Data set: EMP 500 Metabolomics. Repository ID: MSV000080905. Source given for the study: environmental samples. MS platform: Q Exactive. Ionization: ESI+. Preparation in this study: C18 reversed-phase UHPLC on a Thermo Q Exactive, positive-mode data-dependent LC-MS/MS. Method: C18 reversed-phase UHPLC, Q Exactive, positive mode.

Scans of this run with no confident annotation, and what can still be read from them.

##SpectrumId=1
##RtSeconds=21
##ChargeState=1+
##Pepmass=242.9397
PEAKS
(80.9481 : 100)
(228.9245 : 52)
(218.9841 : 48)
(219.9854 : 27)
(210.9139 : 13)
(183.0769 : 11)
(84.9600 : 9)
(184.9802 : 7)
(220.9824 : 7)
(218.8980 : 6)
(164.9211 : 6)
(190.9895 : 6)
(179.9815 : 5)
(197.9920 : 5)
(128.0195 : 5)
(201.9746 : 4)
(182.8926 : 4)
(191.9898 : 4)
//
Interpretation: Likely inorganic or metal-containing ion.

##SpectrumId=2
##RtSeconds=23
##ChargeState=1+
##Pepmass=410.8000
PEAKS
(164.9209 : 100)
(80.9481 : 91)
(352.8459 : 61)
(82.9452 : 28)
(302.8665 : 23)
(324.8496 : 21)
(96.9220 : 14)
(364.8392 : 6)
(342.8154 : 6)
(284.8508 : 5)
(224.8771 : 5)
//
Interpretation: Likely inorganic or metal-containing ion.

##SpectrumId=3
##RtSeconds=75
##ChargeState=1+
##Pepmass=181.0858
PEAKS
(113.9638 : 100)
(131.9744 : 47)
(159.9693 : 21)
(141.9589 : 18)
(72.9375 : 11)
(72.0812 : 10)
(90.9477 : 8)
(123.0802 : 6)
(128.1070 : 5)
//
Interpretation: Best ion formula, uncertain: C10H13O3+. Much of the strong signal is not assigned to this ion.

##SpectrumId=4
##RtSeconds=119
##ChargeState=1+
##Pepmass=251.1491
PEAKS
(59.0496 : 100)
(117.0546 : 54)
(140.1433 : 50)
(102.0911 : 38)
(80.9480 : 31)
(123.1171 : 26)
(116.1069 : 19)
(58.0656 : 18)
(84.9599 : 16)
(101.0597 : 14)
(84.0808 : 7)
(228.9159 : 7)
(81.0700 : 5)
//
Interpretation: Ion C11H23O6+, likely [M+H]+ of C11H22O6; structure open. This scan alone may not settle the call.
Peaks:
123.1171: C9H15+
117.0546: C5H9O3+
101.0597: C5H9O2+
81.0700: C6H9+
59.0496: C3H7O+

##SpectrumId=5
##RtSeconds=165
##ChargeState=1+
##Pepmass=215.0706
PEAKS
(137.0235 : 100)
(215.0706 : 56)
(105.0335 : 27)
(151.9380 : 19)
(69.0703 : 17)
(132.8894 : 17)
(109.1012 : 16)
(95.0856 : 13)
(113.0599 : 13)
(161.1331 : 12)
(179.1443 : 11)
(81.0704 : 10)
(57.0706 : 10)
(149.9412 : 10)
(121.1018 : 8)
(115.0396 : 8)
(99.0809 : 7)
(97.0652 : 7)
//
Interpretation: Ion C13H11O3+, likely [M+H]+ of C13H10O3; structure open.

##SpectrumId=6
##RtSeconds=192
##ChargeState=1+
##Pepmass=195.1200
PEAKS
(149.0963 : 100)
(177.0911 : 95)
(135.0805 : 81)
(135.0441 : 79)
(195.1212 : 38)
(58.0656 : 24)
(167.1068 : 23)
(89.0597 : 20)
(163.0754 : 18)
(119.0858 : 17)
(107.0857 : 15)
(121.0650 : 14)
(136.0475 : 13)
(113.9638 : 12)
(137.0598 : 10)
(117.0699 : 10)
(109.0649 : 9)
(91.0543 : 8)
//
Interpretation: By mass alone: 119.0858 C9H11+, 107.0857 C8H11+, 91.0543 C7H7+. Formula: undetermined. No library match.

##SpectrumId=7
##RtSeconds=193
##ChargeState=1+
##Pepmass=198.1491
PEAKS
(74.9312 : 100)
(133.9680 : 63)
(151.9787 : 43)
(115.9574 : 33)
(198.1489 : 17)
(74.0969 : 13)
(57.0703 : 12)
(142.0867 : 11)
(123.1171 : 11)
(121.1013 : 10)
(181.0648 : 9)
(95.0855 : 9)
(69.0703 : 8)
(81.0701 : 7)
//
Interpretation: Ion formula C11H20NO2+; adduct and structure open. This scan alone may not settle the call. Much of the strong signal is not assigned to this ion.

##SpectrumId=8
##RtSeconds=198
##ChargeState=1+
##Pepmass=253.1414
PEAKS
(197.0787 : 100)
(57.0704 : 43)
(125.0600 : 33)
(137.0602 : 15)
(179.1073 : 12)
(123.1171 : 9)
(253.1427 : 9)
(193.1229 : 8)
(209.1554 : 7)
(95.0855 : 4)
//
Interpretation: Ion C12H22NaO4+, likely [M+Na]+ of C12H22O4; structure open.
Candidates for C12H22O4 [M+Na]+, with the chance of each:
0.31 Dibutyl succinate, CCCCOC(=O)CCC(=O)OCCCC
0.08 1-(2,2-dimethylpropanoyloxy)ethyl pentanoate, CCCCC(=O)OC(C)OC(=O)C(C)(C)C
0.61 something else
Peaks:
253.1427: precursor
197.0787: C8H14NaO4+ (C4H8 lost)
193.1229: C12H17O2+ (H5NaO2 lost)
179.1073: C11H15O2+ (CH7NaO2 lost)
137.0602: C8H9O2+
125.0600: C7H9O2+
123.1171: C9H15+
95.0855: C7H11+
57.0704: C4H9+

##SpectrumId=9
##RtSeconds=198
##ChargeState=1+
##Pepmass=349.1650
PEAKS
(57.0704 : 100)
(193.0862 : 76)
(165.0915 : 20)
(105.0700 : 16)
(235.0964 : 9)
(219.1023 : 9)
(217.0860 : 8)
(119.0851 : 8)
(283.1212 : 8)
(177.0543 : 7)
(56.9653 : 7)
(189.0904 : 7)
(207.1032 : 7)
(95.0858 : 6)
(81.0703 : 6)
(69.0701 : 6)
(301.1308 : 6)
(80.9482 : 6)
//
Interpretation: Best ion formula, uncertain: C19H25O6+.
Peaks:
235.0964: C13H15O4+
219.1023: C13H15O3+
217.0860: C13H13O3+
193.0862: C11H13O3+
189.0904: C12H13O2+
177.0543: C10H9O3+
165.0915: C10H13O2+
119.0851: C9H11+
105.0700: C8H9+
95.0858: C7H11+
81.0703: C6H9+
69.0701: C5H9+
57.0704: C4H9+

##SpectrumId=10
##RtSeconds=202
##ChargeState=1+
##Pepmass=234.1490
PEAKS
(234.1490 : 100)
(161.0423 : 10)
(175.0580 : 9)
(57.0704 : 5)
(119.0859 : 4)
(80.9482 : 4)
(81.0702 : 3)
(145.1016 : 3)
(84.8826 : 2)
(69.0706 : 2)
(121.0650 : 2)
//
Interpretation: Best ion formula, uncertain: C14H20NO2+.

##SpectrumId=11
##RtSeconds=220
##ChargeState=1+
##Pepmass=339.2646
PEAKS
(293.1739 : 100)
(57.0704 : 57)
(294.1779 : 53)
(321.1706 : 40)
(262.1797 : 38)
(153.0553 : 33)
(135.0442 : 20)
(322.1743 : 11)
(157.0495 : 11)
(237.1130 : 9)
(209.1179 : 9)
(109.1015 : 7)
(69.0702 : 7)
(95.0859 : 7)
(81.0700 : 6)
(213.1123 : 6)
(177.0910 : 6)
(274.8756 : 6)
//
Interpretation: Best ion formula, uncertain: C19H35N2O3+. Another ion of the same compound would help confirm this. Much of the strong signal is not assigned to this ion.

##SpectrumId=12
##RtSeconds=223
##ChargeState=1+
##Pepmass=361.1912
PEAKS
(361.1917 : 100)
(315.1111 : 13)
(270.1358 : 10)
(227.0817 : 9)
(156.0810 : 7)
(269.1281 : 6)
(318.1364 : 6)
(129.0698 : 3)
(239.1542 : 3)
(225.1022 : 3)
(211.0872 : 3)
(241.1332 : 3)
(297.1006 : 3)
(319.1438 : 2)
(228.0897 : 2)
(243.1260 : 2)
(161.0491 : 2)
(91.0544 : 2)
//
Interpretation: Ion C23H25N2O2+, likely [M+H]+ of C23H24N2O2; structure open.
Peaks:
361.1917: precursor
319.1438: C20H19N2O2+ (C3H6 lost)
318.1364: C20H18N2O2+•
270.1358: C16H18N2O2+•
269.1281: C16H17N2O2+ (C7H8 lost)
243.1260: C15H17NO2+•
241.1332: C15H17N2O+
239.1542: C16H19N2+
228.0897: C13H12N2O2+•
227.0817: C13H11N2O2+
225.1022: C14H13N2O+
211.0872: C13H11N2O+
156.0810: C11H10N+
129.0698: C10H9+
91.0544: C7H7+

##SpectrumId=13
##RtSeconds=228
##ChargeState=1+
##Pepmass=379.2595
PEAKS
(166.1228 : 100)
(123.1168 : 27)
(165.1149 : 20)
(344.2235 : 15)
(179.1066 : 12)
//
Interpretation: Best ion formula, uncertain: C21H35N2O4+. Another ion of the same compound would help confirm this.
Peaks:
344.2235: C21H30NO3+ (H2O + NH3 lost)
179.1066: C11H15O2+
166.1228: C10H16NO+
165.1149: C10H15NO+•
123.1168: C9H15+

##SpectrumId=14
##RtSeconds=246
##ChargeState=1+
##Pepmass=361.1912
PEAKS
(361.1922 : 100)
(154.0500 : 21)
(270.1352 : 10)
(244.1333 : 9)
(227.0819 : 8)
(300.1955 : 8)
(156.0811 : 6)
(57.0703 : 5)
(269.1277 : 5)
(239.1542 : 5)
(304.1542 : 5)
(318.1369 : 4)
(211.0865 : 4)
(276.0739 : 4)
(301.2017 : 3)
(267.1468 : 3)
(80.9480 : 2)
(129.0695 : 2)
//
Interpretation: Ion C23H25N2O2+, likely [M+H]+ of C23H24N2O2; structure open. This scan alone may not settle the call.
Peaks:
361.1922: precursor
318.1369: C20H18N2O2+•
270.1352: C16H18N2O2+•
269.1277: C16H17N2O2+ (C7H8 lost)
244.1333: C15H18NO2+
239.1542: C16H19N2+
227.0819: C13H11N2O2+
211.0865: C13H11N2O+
156.0811: C11H10N+
129.0695: C10H9+
57.0703: C4H9+

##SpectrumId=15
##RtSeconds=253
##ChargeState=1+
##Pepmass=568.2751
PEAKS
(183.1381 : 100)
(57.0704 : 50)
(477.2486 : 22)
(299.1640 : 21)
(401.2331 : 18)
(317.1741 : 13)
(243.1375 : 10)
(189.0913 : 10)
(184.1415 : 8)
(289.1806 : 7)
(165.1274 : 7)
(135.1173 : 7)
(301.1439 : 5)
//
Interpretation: Best ion formula, uncertain: C28H42NO11+. This scan alone may not settle the call.
Peaks:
477.2486: C26H37O8+ (C2H5NO3 lost)
401.2331: C24H33O5+
317.1741: C19H25O4+
301.1439: C18H21O4+
299.1640: C19H23O3+
289.1806: C18H25O3+
243.1375: C16H19O2+
189.0913: C12H13O2+
183.1381: C11H19O2+
165.1274: C11H17O+
135.1173: C10H15+
57.0704: C4H9+

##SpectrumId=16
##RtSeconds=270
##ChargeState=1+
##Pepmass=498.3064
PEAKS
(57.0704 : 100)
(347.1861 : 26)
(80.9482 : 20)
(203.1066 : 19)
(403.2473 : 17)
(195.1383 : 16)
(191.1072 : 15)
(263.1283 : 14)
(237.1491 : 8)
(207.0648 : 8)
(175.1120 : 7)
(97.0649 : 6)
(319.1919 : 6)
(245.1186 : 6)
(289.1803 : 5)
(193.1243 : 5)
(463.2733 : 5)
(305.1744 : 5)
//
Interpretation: Best ion formula, uncertain: C26H44NO8+.
Peaks:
403.2473: C24H35O5+ (C2H9NO3 lost)
319.1919: C19H27O4+
305.1744: C18H25O4+
289.1803: C18H25O3+
263.1283: C15H19O4+
245.1186: C15H17O3+
237.1491: C14H21O3+
207.0648: C11H11O4+
203.1066: C13H15O2+
195.1383: C12H19O2+
191.1072: C12H15O2+
175.1120: C12H15O+
97.0649: C6H9O+
57.0704: C4H9+

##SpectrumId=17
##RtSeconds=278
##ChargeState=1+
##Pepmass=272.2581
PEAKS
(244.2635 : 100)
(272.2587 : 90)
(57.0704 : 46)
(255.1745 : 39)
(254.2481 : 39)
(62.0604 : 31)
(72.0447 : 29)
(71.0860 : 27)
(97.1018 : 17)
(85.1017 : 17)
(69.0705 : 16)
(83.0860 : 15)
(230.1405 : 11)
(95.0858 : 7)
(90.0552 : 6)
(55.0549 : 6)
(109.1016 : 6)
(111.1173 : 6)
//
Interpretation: Ion C16H34NO2+, likely [M+H]+ of C16H33NO2; structure open.
Peaks:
272.2587: precursor
254.2481: C16H32NO+ (H2O lost)
244.2635: C15H34NO+ (CO lost)
111.1173: C8H15+
109.1016: C8H13+
97.1018: C7H13+
95.0858: C7H11+
90.0552: C3H8NO2+
85.1017: C6H13+
83.0860: C6H11+
72.0447: C3H6NO+
71.0860: C5H11+
69.0705: C5H9+
62.0604: C2H8NO+
57.0704: C4H9+
55.0549: C4H7+

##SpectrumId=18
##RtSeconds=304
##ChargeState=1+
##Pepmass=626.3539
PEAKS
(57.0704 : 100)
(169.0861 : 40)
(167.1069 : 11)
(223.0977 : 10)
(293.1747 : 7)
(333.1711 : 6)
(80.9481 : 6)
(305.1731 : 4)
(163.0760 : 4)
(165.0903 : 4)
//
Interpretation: Ranked ion formulas (unconfirmed): C32H52NO11+ (88% of fragment height). If right, neutral C32H48O11, [M+NH4]+. Under C32H52NO11+: peaks explained: 333.1711 C19H25O5+, 293.1747 C17H25O4+, 223.0977 C12H15O4+, 169.0861 C9H13O3+, 167.1069 C10H15O2+, 165.0903 C10H13O2+, 163.0760 C10H11O2+, 57.0704 C4H9+. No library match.

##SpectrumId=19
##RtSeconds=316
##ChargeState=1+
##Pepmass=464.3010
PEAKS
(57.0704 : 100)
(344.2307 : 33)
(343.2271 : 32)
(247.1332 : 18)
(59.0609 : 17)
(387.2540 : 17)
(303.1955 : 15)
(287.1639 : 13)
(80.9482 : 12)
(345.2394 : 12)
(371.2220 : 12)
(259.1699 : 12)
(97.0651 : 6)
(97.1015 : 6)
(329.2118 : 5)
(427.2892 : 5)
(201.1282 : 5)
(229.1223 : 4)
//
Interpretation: Best ion formula, uncertain: C26H42NO6+.
Peaks:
387.2540: C24H35O4+ (C2H7NO2 lost)
371.2220: C23H31O4+ (C3H11NO2 lost)
343.2271: C22H31O3+
329.2118: C21H29O3+
303.1955: C19H27O3+
287.1639: C18H23O3+
259.1699: C17H23O2+
247.1332: C15H19O3+
229.1223: C15H17O2+
201.1282: C14H17O+
97.1015: C7H13+
97.0651: C6H9O+
57.0704: C4H9+

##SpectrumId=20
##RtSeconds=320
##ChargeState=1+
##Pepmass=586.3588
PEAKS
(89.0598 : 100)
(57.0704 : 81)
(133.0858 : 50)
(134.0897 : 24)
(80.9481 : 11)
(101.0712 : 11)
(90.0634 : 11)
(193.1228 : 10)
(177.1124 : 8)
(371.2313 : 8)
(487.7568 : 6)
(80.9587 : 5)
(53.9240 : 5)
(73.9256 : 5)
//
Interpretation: By mass alone: 101.0712 C4H9N2O+, 89.0598 C4H9O2+, 57.0704 C4H9+. Possible markers: 89.0598 (polyethylene glycol unit). Formula: undetermined. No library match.

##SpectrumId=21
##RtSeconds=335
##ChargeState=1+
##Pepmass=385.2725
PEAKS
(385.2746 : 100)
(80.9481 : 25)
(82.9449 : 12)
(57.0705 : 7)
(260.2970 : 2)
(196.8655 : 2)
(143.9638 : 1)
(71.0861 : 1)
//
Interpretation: By mass alone: 71.0861 C5H11+, 57.0705 C4H9+. Formula: undetermined. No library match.

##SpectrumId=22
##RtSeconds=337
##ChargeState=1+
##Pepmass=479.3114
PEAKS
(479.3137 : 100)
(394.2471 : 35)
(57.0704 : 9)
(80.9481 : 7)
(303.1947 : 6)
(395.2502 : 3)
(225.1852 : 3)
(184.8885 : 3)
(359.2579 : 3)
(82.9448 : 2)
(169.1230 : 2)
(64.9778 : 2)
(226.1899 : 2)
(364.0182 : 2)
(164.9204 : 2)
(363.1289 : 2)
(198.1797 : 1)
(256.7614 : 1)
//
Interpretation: Best ion formula, uncertain: C29H44NaO4+. This scan alone may not settle the call.
Peaks:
479.3137: precursor
394.2471: C24H35NaO3+•
225.1852: C14H25O2+
169.1230: C10H17O2+
57.0704: C4H9+

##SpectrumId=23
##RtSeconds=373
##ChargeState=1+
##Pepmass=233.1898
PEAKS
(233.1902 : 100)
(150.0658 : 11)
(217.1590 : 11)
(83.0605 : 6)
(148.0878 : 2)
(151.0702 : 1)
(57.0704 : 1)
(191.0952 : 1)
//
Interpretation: By mass alone: 57.0704 C4H9+. Formula: undetermined. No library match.

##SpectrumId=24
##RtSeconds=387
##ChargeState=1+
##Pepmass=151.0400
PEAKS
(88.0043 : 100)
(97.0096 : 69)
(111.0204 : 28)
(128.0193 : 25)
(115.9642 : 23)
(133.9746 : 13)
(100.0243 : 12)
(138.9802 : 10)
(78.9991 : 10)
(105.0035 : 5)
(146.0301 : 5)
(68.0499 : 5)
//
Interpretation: Best ion formula, uncertain: C8H7O3+. May be an in-source fragment. Much of the strong signal is not assigned to this ion.

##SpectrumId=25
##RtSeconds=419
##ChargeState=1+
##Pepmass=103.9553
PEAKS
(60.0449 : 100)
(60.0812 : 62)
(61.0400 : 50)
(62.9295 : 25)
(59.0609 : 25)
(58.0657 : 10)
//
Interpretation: Formula: undetermined. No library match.

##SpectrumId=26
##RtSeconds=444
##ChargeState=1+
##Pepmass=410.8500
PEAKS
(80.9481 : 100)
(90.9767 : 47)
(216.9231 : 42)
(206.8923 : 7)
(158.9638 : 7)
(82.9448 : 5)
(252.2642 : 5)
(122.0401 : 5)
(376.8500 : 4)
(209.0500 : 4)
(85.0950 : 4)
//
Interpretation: Likely inorganic or metal-containing ion.
